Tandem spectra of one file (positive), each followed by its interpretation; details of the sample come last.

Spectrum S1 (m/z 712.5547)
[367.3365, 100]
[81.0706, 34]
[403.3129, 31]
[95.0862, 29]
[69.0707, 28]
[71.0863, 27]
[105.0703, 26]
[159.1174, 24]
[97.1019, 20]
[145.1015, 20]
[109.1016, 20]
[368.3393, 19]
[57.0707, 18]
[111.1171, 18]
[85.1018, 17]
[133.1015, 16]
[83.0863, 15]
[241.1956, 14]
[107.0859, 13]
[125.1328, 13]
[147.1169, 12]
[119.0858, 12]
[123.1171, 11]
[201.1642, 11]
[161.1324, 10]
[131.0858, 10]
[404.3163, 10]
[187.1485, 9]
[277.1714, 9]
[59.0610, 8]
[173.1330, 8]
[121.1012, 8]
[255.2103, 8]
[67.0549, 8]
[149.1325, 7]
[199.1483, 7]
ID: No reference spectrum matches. Formula candidates: C44H74NO6+ (score 0.17, explains 95%). Low-mass fragments fit 173.1330 C13H17+, 159.1174 C12H15+, 145.1015 C11H13+, 133.1015 C10H13+, 131.0858 C10H11+, 125.1328 C9H17+, 123.1171 C9H15+, 119.0858 C9H11+, 111.1171 C8H15+, 109.1016 C8H13+, 107.0859 C8H11+, 105.0703 C8H9+, 97.1019 C7H13+, 95.0862 C7H11+, 85.1018 C6H13+, 83.0863 C6H11+, 81.0706 C6H9+, 71.0863 C5H11+, 69.0707 C5H9+, 67.0549 C5H7+, 59.0610 C2H7N2+, 57.0707 C4H9+. Elutes at 16.4 min.

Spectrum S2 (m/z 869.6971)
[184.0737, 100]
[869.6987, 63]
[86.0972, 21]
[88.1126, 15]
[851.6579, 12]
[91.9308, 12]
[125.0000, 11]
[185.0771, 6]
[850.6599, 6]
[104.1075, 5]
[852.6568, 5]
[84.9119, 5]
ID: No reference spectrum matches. Formula: undetermined. Low-mass fragments fit 104.1075 C5H14NO+, 88.1126 C5H14N+, 86.0972 C5H12N+. Elutes at 16.4 min.

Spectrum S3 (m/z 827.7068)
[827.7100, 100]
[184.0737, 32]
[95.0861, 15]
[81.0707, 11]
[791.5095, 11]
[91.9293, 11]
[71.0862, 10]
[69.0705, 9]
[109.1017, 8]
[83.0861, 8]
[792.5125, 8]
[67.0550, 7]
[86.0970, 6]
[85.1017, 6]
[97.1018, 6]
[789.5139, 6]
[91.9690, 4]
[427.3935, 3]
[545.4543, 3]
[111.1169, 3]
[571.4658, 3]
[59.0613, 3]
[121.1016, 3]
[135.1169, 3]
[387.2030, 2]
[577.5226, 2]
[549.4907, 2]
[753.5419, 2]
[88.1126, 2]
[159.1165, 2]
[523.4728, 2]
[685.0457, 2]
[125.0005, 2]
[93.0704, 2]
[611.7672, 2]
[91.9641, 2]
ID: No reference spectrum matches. Formula: undetermined. Low-mass fragments fit 135.1169 C10H15+, 121.1016 C9H13+, 111.1169 C8H15+, 109.1017 C8H13+, 97.1018 C7H13+, 95.0861 C7H11+, 93.0704 C7H9+, 88.1126 C5H14N+, 86.0970 C5H12N+, 85.1017 C6H13+, 83.0861 C6H11+, 81.0707 C6H9+, 71.0862 C5H11+, 69.0705 C5H9+, 67.0550 C5H7+, 59.0613 C2H7N2+. Elutes at 16.4 min.

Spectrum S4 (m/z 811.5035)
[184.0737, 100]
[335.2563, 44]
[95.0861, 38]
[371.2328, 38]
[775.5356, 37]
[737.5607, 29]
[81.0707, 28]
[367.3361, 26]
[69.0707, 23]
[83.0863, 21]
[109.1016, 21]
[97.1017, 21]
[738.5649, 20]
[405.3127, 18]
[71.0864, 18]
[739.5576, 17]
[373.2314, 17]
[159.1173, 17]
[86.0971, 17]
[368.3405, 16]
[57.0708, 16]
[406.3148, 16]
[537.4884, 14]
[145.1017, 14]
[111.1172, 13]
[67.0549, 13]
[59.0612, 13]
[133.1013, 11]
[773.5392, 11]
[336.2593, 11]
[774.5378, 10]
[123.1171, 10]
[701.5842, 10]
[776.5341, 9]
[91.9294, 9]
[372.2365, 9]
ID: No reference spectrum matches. Formula: undetermined. Low-mass fragments fit 159.1173 C12H15+, 145.1017 C11H13+, 133.1013 C10H13+, 123.1171 C9H15+, 111.1172 C8H15+, 109.1016 C8H13+, 97.1017 C7H13+, 95.0861 C7H11+, 86.0971 C5H12N+, 83.0863 C6H11+, 81.0707 C6H9+, 71.0864 C5H11+, 69.0707 C5H9+, 67.0549 C5H7+, 59.0612 C2H7N2+, 57.0708 C4H9+. Elutes at 16.5 min.

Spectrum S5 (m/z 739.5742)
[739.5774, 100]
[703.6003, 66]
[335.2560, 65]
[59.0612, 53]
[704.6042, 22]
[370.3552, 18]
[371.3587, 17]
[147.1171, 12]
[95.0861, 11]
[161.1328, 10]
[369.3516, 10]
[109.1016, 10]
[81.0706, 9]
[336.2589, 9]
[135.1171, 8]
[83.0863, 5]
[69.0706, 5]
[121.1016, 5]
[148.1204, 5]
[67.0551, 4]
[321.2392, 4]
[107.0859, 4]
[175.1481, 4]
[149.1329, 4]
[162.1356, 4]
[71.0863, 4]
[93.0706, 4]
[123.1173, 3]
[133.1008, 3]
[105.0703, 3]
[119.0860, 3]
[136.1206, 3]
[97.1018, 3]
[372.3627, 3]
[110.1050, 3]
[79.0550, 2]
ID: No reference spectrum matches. Formula: undetermined. Neutral losses: HCl to 703.6003. Low-mass fragments fit 161.1328 C12H17+, 149.1329 C11H17+, 147.1171 C11H15+, 135.1171 C10H15+, 123.1173 C9H15+, 121.1016 C9H13+, 109.1016 C8H13+, 107.0859 C8H11+, 95.0861 C7H11+, 93.0706 C7H9+, 83.0863 C6H11+, 81.0706 C6H9+, 71.0863 C5H11+, 69.0706 C5H9+, 67.0551 C5H7+, 59.0612 C2H7N2+. Elutes at 16.4 min.

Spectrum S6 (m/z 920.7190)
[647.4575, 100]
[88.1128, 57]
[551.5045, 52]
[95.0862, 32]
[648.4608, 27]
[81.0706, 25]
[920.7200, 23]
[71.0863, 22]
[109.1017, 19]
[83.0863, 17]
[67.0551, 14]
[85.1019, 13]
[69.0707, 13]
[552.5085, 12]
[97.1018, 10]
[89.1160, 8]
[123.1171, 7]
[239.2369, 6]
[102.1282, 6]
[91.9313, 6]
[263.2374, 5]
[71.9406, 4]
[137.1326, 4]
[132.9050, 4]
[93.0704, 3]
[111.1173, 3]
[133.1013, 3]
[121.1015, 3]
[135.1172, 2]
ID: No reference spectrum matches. Formula: undetermined. Low-mass fragments fit 123.1171 C9H15+, 109.1017 C8H13+, 102.1282 C6H16N+, 97.1018 C7H13+, 95.0862 C7H11+, 88.1128 C5H14N+, 85.1019 C6H13+, 83.0863 C6H11+, 81.0706 C6H9+, 71.0863 C5H11+, 69.0707 C5H9+, 67.0551 C5H7+. Elutes at 16.4 min.

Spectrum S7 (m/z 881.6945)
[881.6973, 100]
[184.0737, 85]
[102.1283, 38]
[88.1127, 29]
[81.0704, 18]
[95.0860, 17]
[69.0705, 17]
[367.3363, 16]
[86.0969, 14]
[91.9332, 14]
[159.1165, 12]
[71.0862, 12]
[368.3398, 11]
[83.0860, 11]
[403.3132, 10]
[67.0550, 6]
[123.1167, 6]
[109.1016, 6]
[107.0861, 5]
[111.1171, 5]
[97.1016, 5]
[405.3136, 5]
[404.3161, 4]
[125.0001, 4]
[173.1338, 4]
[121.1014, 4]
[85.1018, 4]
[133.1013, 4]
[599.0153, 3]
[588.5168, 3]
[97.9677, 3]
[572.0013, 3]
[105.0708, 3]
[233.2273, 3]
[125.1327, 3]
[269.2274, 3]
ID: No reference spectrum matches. Formula: undetermined. Low-mass fragments fit 111.1171 C8H15+, 109.1016 C8H13+, 107.0861 C8H11+, 102.1283 C6H16N+, 97.1016 C7H13+, 95.0860 C7H11+, 88.1127 C5H14N+, 86.0969 C5H12N+, 83.0860 C6H11+, 81.0704 C6H9+, 71.0862 C5H11+, 69.0705 C5H9+, 67.0550 C5H7+. Elutes at 16.4 min.

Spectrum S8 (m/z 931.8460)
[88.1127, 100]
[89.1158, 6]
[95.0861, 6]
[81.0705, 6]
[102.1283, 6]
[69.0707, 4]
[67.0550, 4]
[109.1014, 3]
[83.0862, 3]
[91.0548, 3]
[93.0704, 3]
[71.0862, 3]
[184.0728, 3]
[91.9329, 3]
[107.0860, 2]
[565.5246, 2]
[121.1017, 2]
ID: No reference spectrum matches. Formula: undetermined. Low-mass fragments fit 102.1283 C6H16N+, 95.0861 C7H11+, 88.1127 C5H14N+, 81.0705 C6H9+. Elutes at 16.4 min.

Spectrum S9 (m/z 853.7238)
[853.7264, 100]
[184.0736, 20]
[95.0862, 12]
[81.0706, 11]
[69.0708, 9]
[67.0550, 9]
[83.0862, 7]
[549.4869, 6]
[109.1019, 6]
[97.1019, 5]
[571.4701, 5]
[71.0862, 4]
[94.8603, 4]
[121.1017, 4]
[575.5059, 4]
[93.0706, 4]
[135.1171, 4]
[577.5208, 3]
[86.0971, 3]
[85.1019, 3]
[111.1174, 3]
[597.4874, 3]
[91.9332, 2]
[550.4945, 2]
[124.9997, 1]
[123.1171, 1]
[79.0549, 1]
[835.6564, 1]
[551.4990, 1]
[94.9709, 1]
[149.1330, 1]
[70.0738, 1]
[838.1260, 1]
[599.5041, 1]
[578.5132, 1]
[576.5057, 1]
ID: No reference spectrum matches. Formula: undetermined. Low-mass fragments fit 149.1330 C11H17+, 135.1171 C10H15+, 123.1171 C9H15+, 121.1017 C9H13+, 111.1174 C8H15+, 109.1019 C8H13+, 97.1019 C7H13+, 95.0862 C7H11+, 93.0706 C7H9+, 86.0971 C5H12N+, 85.1019 C6H13+, 83.0862 C6H11+, 81.0706 C6H9+, 79.0549 C6H7+, 71.0862 C5H11+, 69.0708 C5H9+, 67.0550 C5H7+. Elutes at 16.4 min.

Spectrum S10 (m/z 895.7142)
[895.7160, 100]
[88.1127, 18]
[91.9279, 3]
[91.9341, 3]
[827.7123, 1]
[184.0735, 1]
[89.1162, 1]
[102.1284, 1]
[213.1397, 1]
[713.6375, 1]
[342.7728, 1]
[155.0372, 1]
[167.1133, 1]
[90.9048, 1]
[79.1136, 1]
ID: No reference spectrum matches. Formula: undetermined. Low-mass fragments fit 102.1284 C6H16N+, 88.1127 C5H14N+. Elutes at 16.5 min.

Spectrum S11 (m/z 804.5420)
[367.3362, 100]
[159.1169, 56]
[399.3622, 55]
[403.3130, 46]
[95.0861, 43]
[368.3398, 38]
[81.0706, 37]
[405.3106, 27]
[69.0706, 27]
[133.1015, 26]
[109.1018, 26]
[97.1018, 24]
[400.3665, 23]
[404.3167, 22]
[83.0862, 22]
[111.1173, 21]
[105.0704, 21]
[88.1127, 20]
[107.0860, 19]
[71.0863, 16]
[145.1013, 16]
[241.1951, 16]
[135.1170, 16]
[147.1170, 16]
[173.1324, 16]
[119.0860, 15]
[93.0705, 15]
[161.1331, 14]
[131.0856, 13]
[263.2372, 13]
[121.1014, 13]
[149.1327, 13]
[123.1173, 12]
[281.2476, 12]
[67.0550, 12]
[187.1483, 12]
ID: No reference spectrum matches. Formula: undetermined. Low-mass fragments fit 161.1331 C12H17+, 149.1327 C11H17+, 147.1170 C11H15+, 145.1013 C11H13+, 135.1170 C10H15+, 133.1015 C10H13+, 131.0856 C10H11+, 123.1173 C9H15+, 121.1014 C9H13+, 119.0860 C9H11+, 111.1173 C8H15+, 109.1018 C8H13+, 107.0860 C8H11+, 105.0704 C8H9+, 97.1018 C7H13+, 95.0861 C7H11+, 93.0705 C7H9+, 88.1127 C5H14N+, 83.0862 C6H11+, 81.0706 C6H9+, 71.0863 C5H11+, 69.0706 C5H9+, 67.0550 C5H7+. Elutes at 16.4 min.

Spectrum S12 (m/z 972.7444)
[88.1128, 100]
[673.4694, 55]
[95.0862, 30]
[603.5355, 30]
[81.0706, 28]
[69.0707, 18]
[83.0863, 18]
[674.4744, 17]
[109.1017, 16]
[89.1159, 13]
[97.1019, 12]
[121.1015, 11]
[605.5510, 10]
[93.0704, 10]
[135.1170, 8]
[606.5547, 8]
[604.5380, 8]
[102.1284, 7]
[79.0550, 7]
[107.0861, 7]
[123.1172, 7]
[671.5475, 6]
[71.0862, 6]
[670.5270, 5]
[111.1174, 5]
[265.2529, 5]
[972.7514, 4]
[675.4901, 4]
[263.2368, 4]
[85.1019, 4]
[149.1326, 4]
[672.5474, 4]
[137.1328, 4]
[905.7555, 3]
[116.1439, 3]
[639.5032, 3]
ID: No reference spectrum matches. Formula: undetermined. Low-mass fragments fit 135.1170 C10H15+, 123.1172 C9H15+, 121.1015 C9H13+, 111.1174 C8H15+, 109.1017 C8H13+, 107.0861 C8H11+, 102.1284 C6H16N+, 97.1019 C7H13+, 95.0862 C7H11+, 93.0704 C7H9+, 88.1128 C5H14N+, 83.0863 C6H11+, 81.0706 C6H9+, 79.0550 C6H7+, 71.0862 C5H11+, 69.0707 C5H9+. Elutes at 16.4 min.

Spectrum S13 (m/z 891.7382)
[891.7417, 100] "C56H100NaO6+ (precursor)"
[88.1127, 17]
[102.1283, 16]
[81.0706, 14] "C6H9+"
[95.0862, 11] "C7H11+"
[67.0550, 11] "C5H7+"
[264.2690, 7]
[69.0705, 7] "C5H9+"
[109.1018, 6] "C8H13+"
[83.0861, 6] "C6H11+"
[93.0703, 5] "C7H9+"
[74.0970, 5]
[589.5200, 5]
[99.0842, 4]
[611.5065, 4]
[97.1018, 4] "C7H13+"
[79.0549, 4] "C6H7+"
[121.1015, 3] "C9H13+"
[609.4886, 3]
[107.0861, 3] "C8H11+"
[91.9339, 3]
[587.5016, 3] "C36H68NaO4+"
[123.1176, 3] "C9H15+"
[621.4880, 3] "C39H66NaO4+"
[91.9278, 3]
[184.0742, 3]
[71.0863, 1] "C5H11+"
[612.5084, 1]
[99.0773, 1]
[85.1019, 1] "C6H13+"
[263.2374, 1]
[601.5212, 1]
[623.5049, 1]
[575.5078, 1]
[119.0862, 1] "C9H11+"
[82.0656, 1]
ID: Composition C56H100NaO6+; not identified further. Class: Glycerolipids. Elutes at 16.3 min.

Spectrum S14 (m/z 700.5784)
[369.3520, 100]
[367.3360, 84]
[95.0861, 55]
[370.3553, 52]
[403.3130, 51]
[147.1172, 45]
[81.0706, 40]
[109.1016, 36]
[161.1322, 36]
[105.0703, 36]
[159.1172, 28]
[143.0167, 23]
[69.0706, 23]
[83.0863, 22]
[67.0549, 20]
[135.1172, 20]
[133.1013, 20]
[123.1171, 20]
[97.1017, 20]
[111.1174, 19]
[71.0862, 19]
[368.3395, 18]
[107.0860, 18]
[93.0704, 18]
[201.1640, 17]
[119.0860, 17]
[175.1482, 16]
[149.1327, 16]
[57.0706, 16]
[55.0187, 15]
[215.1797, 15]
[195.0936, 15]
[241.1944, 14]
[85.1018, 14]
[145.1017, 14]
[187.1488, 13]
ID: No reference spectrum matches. Formula: undetermined. Low-mass fragments fit 159.1172 C12H15+, 149.1327 C11H17+, 147.1172 C11H15+, 145.1017 C11H13+, 135.1172 C10H15+, 133.1013 C10H13+, 123.1171 C9H15+, 119.0860 C9H11+, 111.1174 C8H15+, 109.1016 C8H13+, 107.0860 C8H11+, 105.0703 C8H9+, 97.1017 C7H13+, 95.0861 C7H11+, 93.0704 C7H9+, 85.1018 C6H13+, 83.0863 C6H11+, 81.0706 C6H9+, 71.0862 C5H11+, 69.0706 C5H9+, 67.0549 C5H7+, 57.0706 C4H9+, 55.0187 C3H3O+. Elutes at 16.4 min.

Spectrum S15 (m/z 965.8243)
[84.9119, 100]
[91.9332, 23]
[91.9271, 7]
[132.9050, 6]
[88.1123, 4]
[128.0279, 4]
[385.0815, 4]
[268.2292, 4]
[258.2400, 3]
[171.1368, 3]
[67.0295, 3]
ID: Tentative composition C61H109N2O6+. This ion alone may not settle the call. Much of the strong signal is not assigned to this ion. Elutes at 16.4 min.

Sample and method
Species: Homo sapiens
MS platform: Q-Exactive
Preparation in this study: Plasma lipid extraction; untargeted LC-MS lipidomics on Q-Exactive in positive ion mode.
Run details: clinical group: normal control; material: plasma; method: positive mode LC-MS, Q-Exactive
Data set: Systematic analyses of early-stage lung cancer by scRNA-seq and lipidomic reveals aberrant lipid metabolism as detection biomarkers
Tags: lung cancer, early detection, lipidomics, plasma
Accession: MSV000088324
